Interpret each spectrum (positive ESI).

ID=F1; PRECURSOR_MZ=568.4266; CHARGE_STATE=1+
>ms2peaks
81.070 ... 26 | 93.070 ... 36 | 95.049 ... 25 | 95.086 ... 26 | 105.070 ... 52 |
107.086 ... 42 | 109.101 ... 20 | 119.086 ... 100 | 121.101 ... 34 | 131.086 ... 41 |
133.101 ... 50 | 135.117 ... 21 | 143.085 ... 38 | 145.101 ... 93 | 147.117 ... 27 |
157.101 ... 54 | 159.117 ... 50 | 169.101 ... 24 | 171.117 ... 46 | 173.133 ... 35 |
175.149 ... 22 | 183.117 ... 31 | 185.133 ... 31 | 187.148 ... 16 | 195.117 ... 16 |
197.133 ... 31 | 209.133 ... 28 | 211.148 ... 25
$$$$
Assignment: Small ions: 173.133 C13H17+, 171.117 C13H15+, 169.101 C13H13+, 159.117 C12H15+, 157.101 C12H13+, 147.117 C11H15+, 145.101 C11H13+, 143.085 C11H11+, 135.117 C10H15+, 133.101 C10H13+, 131.086 C10H11+, 121.101 C9H13+, 119.086 C9H11+, 109.101 C8H13+, 107.086 C8H11+, 105.070 C8H9+, 95.086 C7H11+, 95.049 C6H7O+, 93.070 C7H9+, 81.070 C6H9+. Ranked ion formulas (unconfirmed): C38H54N3O+ (score 0.45, explains 100%). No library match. Retention time: 356 s.

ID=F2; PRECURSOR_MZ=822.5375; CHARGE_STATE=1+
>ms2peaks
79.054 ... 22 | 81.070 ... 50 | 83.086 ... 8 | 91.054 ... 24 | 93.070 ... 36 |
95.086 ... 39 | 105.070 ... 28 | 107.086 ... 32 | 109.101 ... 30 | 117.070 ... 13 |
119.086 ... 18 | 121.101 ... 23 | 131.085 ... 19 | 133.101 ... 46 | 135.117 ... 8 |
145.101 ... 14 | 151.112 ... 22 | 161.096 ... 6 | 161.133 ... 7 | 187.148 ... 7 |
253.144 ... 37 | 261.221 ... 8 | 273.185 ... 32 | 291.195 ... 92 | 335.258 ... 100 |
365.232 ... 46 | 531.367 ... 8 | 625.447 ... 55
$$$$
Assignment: Likely formula C45H72O12 ([M+NH4]+, ion C45H76NO12+). Confidence 0.74. Retention time: 341 s.
Peak assignments: 625.447 C39H61O6+; 531.367 C32H51O6+; 365.232 C21H33O5+; 335.258 C21H35O3+; 291.195 C18H27O3+; 273.185 C18H25O2+; 261.221 C18H29O+; 253.144 C14H21O4+; 187.148 C14H19+; 161.133 C12H17+; 161.096 C11H13O+; 151.112 C10H15O+; 145.101 C11H13+; 135.117 C10H15+; 133.101 C10H13+; 131.085 C10H11+; 121.101 C9H13+; 119.086 C9H11+; 117.070 C9H9+; 109.101 C8H13+; 107.086 C8H11+; 105.070 C8H9+; 95.086 C7H11+; 93.070 C7H9+; 91.054 C7H7+; 83.086 C6H11+; 81.070 C6H9+; 79.054 C6H7+

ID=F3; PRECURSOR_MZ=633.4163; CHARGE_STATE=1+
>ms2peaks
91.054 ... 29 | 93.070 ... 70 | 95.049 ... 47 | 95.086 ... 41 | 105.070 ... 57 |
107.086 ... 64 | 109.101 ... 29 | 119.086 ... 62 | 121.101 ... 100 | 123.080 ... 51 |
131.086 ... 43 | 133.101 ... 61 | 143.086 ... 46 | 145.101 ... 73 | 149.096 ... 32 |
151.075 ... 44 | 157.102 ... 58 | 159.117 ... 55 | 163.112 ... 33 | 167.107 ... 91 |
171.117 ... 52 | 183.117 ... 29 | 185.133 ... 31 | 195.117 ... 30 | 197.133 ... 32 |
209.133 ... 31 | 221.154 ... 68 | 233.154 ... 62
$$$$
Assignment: Best ion formula, uncertain: C40H57O6+. Confidence 0.64. Retention time: 334 s.
Peak assignments: 233.154 C15H21O2+; 221.154 C14H21O2+; 209.133 C16H17+; 197.133 C15H17+; 195.117 C15H15+; 185.133 C14H17+; 183.117 C14H15+; 171.117 C13H15+; 167.107 C10H15O2+; 163.112 C11H15O+; 159.117 C12H15+; 157.102 C12H13+; 151.075 C9H11O2+; 149.096 C10H13O+; 145.101 C11H13+; 143.086 C11H11+; 133.101 C10H13+; 131.086 C10H11+; 123.080 C8H11O+; 121.101 C9H13+; 119.086 C9H11+; 109.101 C8H13+; 107.086 C8H11+; 105.070 C8H9+; 95.086 C7H11+; 95.049 C6H7O+; 93.070 C7H9+; 91.054 C7H7+

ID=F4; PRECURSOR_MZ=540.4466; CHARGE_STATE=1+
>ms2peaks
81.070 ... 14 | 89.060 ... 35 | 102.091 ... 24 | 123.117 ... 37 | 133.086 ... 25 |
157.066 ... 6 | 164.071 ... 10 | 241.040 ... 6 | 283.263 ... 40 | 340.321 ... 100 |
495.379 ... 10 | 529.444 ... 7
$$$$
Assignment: The ion is C28H62NO8+. Likely class: Organooxygen compounds. This scan alone may not settle the call. Confidence 0.95. Retention time: 342 s.
Peak assignments: 283.263 C18H35O2+; 164.071 C9H10NO2+; 157.066 C11H9O+; 123.117 C9H15+; 81.070 C6H9+

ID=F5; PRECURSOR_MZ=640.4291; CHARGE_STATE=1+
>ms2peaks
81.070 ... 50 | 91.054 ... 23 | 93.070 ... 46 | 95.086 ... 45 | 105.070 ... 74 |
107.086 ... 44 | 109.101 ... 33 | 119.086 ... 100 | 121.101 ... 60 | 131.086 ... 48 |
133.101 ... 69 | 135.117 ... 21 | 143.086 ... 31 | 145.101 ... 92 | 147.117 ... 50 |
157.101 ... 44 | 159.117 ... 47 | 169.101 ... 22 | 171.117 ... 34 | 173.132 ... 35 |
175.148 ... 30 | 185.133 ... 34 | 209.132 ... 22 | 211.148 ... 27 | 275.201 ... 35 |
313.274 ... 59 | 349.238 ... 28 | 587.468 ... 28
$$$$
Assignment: Small ions: 173.132 C13H17+, 171.117 C13H15+, 169.101 C13H13+, 159.117 C12H15+, 157.101 C12H13+, 147.117 C11H15+, 145.101 C11H13+, 143.086 C11H11+, 135.117 C10H15+, 133.101 C10H13+, 131.086 C10H11+, 121.101 C9H13+, 119.086 C9H11+, 109.101 C8H13+, 107.086 C8H11+, 105.070 C8H9+, 95.086 C7H11+, 93.070 C7H9+, 91.054 C7H7+, 81.070 C6H9+. Commonly read as 91.054 (benzyl or tropylium), though other structures fit. No formula scored well. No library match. Retention time: 362 s.

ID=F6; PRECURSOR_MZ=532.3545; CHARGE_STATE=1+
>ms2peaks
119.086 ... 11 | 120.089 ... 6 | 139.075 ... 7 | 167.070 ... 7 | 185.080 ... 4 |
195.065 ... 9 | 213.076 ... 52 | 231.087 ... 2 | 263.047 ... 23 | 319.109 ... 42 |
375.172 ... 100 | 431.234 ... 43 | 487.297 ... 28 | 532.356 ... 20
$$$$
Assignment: Mass differences fit C2H7N to 487.297. Small ions: 167.070 C9H11O3+, 119.086 C9H11+. No formula scored well. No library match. Retention time: 340 s.

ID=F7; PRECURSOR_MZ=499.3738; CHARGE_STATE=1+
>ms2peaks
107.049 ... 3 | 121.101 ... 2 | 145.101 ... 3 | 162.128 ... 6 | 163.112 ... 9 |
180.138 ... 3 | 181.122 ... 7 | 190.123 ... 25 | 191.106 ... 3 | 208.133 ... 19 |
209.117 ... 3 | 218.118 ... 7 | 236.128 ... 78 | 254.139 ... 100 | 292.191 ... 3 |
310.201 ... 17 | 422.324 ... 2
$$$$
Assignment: Best ion formula, uncertain: C27H51N2O6+. Confidence 0.61. Retention time: 340 s.
Peak assignments: 310.201 C17H28NO4+; 254.139 C13H20NO4+; 236.128 C13H18NO3+; 218.118 C13H16NO2+; 208.133 C12H18NO2+; 190.123 C12H16NO+; 181.122 C11H17O2+; 163.112 C11H15O+; 162.128 C11H16N+

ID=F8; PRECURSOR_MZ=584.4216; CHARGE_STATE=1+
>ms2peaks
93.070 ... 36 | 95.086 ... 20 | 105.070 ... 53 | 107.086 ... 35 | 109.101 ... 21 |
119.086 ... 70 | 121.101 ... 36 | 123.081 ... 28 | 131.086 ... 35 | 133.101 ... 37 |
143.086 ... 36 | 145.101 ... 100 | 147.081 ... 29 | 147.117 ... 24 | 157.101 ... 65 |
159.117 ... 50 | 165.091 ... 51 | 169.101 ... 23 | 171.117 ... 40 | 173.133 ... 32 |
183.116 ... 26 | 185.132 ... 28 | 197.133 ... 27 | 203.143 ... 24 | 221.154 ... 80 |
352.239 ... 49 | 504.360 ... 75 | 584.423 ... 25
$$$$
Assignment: Small ions: 173.133 C13H17+, 171.117 C13H15+, 169.101 C13H13+, 165.091 C10H13O2+, 159.117 C12H15+, 157.101 C12H13+, 147.117 C11H15+, 145.101 C11H13+, 143.086 C11H11+, 133.101 C10H13+, 131.086 C10H11+, 123.081 C8H11O+, 121.101 C9H13+, 119.086 C9H11+, 109.101 C8H13+, 107.086 C8H11+, 105.070 C8H9+, 95.086 C7H11+, 93.070 C7H9+. Ranked ion formulas (unconfirmed): C38H54N3O2+ (score 0.40, explains 100%). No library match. Retention time: 350 s.

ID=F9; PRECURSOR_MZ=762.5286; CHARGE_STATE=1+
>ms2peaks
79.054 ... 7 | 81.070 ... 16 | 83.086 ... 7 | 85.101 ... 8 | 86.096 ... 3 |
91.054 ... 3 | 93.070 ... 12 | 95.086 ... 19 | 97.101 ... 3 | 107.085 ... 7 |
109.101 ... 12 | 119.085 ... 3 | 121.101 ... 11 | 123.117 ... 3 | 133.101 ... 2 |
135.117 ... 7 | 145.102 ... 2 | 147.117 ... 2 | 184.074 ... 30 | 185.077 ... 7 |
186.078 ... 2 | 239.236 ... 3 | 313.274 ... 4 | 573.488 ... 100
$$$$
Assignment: The ion is C40H77NO10P+. Likely class: Glycerophospholipids. This scan alone may not settle the call. Confidence 0.92. Retention time: 337 s.
Peak assignments: 573.488 C37H65O4+; 184.074 C5H15NO4P+; 135.117 C10H15+; 121.101 C9H13+; 109.101 C8H13+; 107.085 C8H11+; 95.086 C7H11+; 93.070 C7H9+; 85.101 C6H13+; 83.086 C6H11+; 81.070 C6H9+; 79.054 C6H7+

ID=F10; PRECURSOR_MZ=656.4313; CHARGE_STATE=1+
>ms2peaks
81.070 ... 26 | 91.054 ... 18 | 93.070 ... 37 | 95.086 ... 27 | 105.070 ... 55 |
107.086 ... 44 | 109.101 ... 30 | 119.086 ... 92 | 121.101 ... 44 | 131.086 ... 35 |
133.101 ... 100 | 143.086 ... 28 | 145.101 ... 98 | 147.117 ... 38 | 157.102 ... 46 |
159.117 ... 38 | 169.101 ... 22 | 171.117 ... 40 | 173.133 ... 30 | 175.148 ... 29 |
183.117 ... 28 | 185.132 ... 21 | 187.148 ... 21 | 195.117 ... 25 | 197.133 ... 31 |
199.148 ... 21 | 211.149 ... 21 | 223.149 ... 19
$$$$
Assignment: Ranked ion formulas (unconfirmed): C42H58NO5+ (score 0.66, explains 100%). If C42H58NO5+: fragments: 223.149 C17H19+, 211.149 C16H19+, 199.148 C15H19+, 197.133 C15H17+, 195.117 C15H15+, 187.148 C14H19+, 185.132 C14H17+, 183.117 C14H15+, 175.148 C13H19+, 173.133 C13H17+, 171.117 C13H15+, 169.101 C13H13+, 159.117 C12H15+, 157.102 C12H13+, 147.117 C11H15+, 145.101 C11H13+, 143.086 C11H11+, 133.101 C10H13+, 131.086 C10H11+, 121.101 C9H13+, 119.086 C9H11+, 109.101 C8H13+, 107.086 C8H11+, 105.070 C8H9+, 95.086 C7H11+, 93.070 C7H9+, 91.054 C7H7+, 81.070 C6H9+. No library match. Retention time: 359 s.

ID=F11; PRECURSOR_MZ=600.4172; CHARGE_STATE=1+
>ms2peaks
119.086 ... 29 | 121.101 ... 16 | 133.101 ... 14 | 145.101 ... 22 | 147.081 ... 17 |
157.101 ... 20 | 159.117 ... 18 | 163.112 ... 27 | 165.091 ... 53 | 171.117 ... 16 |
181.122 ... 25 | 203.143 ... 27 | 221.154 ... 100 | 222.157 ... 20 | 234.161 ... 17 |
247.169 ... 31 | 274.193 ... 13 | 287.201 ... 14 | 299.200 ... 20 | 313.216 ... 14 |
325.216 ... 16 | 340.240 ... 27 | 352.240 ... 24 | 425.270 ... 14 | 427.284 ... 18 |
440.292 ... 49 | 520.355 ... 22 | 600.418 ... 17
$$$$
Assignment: Small ions: 171.117 C13H15+, 165.091 C10H13O2+, 163.112 C11H15O+, 159.117 C12H15+, 157.101 C12H13+, 145.101 C11H13+, 133.101 C10H13+, 121.101 C9H13+, 119.086 C9H11+. Ranked ion formulas (unconfirmed): C36H59NO4P+ (score 0.09, explains 96%). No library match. Retention time: 346 s.

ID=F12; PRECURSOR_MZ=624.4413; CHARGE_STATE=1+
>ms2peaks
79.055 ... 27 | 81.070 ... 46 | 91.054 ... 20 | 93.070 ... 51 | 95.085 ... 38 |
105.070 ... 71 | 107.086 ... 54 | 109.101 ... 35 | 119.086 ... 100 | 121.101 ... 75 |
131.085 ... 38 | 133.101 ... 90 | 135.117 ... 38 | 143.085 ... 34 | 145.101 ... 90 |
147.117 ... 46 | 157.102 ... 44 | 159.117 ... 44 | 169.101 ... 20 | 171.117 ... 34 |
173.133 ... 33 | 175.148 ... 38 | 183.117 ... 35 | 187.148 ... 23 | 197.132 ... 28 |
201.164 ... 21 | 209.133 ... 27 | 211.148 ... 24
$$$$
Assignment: Best ion formula, uncertain: C42H58NO3+. Confidence 0.53. Retention time: 359 s.
Peak assignments: 211.148 C16H19+; 209.133 C16H17+; 201.164 C15H21+; 197.132 C15H17+; 187.148 C14H19+; 183.117 C14H15+; 175.148 C13H19+; 173.133 C13H17+; 171.117 C13H15+; 169.101 C13H13+; 159.117 C12H15+; 157.102 C12H13+; 147.117 C11H15+; 145.101 C11H13+; 143.085 C11H11+; 135.117 C10H15+; 133.101 C10H13+; 131.085 C10H11+; 121.101 C9H13+; 119.086 C9H11+; 109.101 C8H13+; 107.086 C8H11+; 105.070 C8H9+; 95.085 C7H11+; 93.070 C7H9+; 91.054 C7H7+; 81.070 C6H9+; 79.055 C6H7+

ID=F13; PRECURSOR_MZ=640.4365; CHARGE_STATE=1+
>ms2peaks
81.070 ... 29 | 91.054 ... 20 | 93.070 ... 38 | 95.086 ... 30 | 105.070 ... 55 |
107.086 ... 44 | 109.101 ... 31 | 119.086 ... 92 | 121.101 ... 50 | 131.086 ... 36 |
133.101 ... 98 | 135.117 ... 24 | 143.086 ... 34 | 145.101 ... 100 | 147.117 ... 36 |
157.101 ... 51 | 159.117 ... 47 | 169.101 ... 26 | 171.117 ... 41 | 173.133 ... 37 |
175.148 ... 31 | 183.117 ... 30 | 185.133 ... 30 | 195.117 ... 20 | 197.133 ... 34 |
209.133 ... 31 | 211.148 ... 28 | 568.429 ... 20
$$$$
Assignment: Best ion formula, uncertain: C42H58NO4+. Confidence 0.72. Retention time: 358 s.
Peak assignments: 568.429 C40H56O2+•; 211.148 C16H19+; 209.133 C16H17+; 197.133 C15H17+; 195.117 C15H15+; 185.133 C14H17+; 183.117 C14H15+; 175.148 C13H19+; 173.133 C13H17+; 171.117 C13H15+; 169.101 C13H13+; 159.117 C12H15+; 157.101 C12H13+; 147.117 C11H15+; 145.101 C11H13+; 143.086 C11H11+; 135.117 C10H15+; 133.101 C10H13+; 131.086 C10H11+; 121.101 C9H13+; 119.086 C9H11+; 109.101 C8H13+; 107.086 C8H11+; 105.070 C8H9+; 95.086 C7H11+; 93.070 C7H9+; 91.054 C7H7+; 81.070 C6H9+

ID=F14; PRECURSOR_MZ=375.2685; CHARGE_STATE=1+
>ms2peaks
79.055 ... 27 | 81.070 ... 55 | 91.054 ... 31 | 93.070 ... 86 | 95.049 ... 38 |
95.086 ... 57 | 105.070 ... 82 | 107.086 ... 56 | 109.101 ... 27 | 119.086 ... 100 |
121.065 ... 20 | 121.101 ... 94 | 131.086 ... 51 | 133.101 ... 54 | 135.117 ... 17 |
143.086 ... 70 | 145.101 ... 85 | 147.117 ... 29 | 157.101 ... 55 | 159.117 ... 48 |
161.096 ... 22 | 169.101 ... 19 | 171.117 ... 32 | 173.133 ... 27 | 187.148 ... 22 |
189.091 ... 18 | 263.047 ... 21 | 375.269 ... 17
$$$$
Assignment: Best ion formula, uncertain: C27H35O+. Confidence 0.74. Retention time: 330 s.
Peak assignments: 375.269 precursor; 187.148 C14H19+; 173.133 C13H17+; 171.117 C13H15+; 169.101 C13H13+; 161.096 C11H13O+; 159.117 C12H15+; 157.101 C12H13+; 147.117 C11H15+; 145.101 C11H13+; 143.086 C11H11+; 135.117 C10H15+; 133.101 C10H13+; 131.086 C10H11+; 121.101 C9H13+; 121.065 C8H9O+; 119.086 C9H11+; 109.101 C8H13+; 107.086 C8H11+; 105.070 C8H9+; 95.086 C7H11+; 95.049 C6H7O+; 93.070 C7H9+; 91.054 C7H7+; 81.070 C6H9+; 79.055 C6H7+
Chance of each structure: 3-hydroxy-10'-apo-alpha-carotenal, CC(C=CC=O)=CC=CC=C(C)C=CC=C(C)C=CC1C(C)=CC(O)CC1(C)C as [M+H-H2O]+ (0.13); CC(C=CC=O)=CC=CC=C(C)C=CC=C(C)C=CC1C(C)=CC=CC1(C)C as [M+H]+ (in silico) (0.09); other (0.78)

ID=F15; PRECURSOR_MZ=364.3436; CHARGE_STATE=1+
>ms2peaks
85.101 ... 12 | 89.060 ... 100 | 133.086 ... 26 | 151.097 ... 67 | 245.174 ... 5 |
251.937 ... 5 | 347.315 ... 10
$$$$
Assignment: [M+NH4]+ of C20H42O4; a weak lead is 2-[2-(2-tetradecoxyethoxy)ethoxy]ethanol, CCCCCCCCCCCCCCOCCOCCOCCO or something close to it. Likely class: Organooxygen compounds. Confidence 0.61. Retention time: 343 s.
Peak assignments: 347.315 C20H43O4+ (NH3 lost); 151.097 C6H15O4+; 85.101 C6H13+
Chance of each structure for C20H42O4 [M+NH4]+: 2-[2-(2-tetradecoxyethoxy)ethoxy]ethanol, CCCCCCCCCCCCCCOCCOCCOCCO (0.61); other (0.39)

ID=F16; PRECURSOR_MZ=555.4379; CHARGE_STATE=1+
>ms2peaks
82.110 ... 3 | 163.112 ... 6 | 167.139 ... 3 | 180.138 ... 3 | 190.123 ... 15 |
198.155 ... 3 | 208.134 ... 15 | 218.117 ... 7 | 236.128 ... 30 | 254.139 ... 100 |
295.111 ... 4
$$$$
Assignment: Best ion formula, uncertain: C31H59N2O6+. Confidence 0.57. Retention time: 352 s.
Peak assignments: 254.139 C13H20NO4+; 236.128 C13H18NO3+; 218.117 C13H16NO2+; 208.134 C12H18NO2+; 190.123 C12H16NO+; 163.112 C11H15O+

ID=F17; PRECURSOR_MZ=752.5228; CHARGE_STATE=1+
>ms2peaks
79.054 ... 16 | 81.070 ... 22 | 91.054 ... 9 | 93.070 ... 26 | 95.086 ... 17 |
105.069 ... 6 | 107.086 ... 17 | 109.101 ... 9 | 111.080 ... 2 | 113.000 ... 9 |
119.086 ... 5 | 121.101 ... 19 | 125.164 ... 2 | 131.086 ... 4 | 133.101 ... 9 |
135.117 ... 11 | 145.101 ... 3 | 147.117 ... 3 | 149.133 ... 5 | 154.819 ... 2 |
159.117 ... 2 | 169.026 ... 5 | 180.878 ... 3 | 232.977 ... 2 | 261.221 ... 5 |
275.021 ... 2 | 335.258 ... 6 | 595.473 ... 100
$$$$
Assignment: [M+NH4]+ of C42H71O8P; a weak lead is CCC=CCC=CCC=CCC=CCCCCC(=O)OC(COC(=O)CCCCCCCC=CCC=CCCCCCC)COP(=O)(O)OCC or something close to it. Confidence 0.52. Retention time: 345 s.
Peak assignments: 595.473 C39H63O4+; 335.258 C21H35O3+; 261.221 C18H29O+; 169.026 C4H10O5P+; 149.133 C11H17+; 135.117 C10H15+; 133.101 C10H13+; 131.086 C10H11+; 121.101 C9H13+; 119.086 C9H11+; 113.000 CH6O4P+; 109.101 C8H13+; 107.086 C8H11+; 105.069 C8H9+; 95.086 C7H11+; 93.070 C7H9+; 91.054 C7H7+; 81.070 C6H9+; 79.054 C6H7+

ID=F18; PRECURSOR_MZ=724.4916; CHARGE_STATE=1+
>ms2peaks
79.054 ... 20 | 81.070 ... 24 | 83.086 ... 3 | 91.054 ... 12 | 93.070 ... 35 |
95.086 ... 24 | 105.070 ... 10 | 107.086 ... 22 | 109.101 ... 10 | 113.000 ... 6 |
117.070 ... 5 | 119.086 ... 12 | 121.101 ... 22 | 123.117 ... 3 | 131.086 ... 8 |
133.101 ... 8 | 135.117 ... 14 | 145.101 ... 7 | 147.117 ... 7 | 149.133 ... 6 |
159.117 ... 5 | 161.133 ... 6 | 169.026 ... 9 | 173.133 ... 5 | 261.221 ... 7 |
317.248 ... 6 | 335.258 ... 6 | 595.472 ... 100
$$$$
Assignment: Best ion formula, uncertain: C40H71NO8P+. Confidence 0.86. Retention time: 359 s.
Peak assignments: 595.472 C39H63O4+; 335.258 C21H35O3+; 317.248 C21H33O2+; 261.221 C18H29O+; 173.133 C13H17+; 169.026 C4H10O5P+; 161.133 C12H17+; 159.117 C12H15+; 149.133 C11H17+; 147.117 C11H15+; 145.101 C11H13+; 135.117 C10H15+; 133.101 C10H13+; 131.086 C10H11+; 121.101 C9H13+; 119.086 C9H11+; 117.070 C9H9+; 113.000 CH6O4P+; 109.101 C8H13+; 107.086 C8H11+; 105.070 C8H9+; 95.086 C7H11+; 93.070 C7H9+; 91.054 C7H7+; 81.070 C6H9+; 79.054 C6H7+

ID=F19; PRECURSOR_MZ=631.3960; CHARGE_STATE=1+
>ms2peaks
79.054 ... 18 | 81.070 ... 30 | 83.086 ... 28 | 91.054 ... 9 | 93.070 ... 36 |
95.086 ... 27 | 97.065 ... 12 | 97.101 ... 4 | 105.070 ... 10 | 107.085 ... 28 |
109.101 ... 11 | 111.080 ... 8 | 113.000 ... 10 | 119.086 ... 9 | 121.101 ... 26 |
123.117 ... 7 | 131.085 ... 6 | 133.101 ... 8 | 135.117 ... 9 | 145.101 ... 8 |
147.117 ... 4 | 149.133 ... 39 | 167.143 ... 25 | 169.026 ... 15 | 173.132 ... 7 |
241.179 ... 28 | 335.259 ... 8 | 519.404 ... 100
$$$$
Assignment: Likely formula C31H61O9P ([M+Na]+, ion C31H61NaO9P+). Likely class: Glycerophospholipids. Another ion of the same compound would help confirm this. Confidence 0.83. Retention time: 331 s.
Peak assignments: 335.259 C21H35O3+; 241.179 C14H25O3+; 173.132 C13H17+; 167.143 C11H19O+; 149.133 C11H17+; 145.101 C11H13+; 135.117 C10H15+; 133.101 C10H13+; 131.085 C10H11+; 123.117 C9H15+; 121.101 C9H13+; 119.086 C9H11+; 111.080 C7H11O+; 109.101 C8H13+; 107.085 C8H11+; 105.070 C8H9+; 97.101 C7H13+; 97.065 C6H9O+; 95.086 C7H11+; 93.070 C7H9+; 91.054 C7H7+; 83.086 C6H11+; 81.070 C6H9+; 79.054 C6H7+

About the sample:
Species: Cucumis melo
Instrument: Q Exactive
Material: stem 2
Treatment: Bacillus FZB42
Data set: bacterized plants
